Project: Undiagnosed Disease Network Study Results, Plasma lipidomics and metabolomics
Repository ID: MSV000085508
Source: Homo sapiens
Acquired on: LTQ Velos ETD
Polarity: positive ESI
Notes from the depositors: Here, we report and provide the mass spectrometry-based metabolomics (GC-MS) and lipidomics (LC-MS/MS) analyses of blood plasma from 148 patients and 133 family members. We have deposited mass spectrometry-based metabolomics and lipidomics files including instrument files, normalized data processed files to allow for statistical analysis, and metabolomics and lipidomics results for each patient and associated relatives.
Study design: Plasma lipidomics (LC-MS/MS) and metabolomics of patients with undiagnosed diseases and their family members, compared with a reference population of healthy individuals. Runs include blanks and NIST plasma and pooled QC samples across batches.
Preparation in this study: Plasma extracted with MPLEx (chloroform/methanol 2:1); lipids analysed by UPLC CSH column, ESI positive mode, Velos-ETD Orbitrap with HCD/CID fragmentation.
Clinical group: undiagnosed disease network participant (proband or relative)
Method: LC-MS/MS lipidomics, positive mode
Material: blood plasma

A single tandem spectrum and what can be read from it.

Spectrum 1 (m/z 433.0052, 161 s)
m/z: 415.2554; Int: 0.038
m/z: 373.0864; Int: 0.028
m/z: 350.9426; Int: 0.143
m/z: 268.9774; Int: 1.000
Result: Reads as inorganic or metal-containing ion.
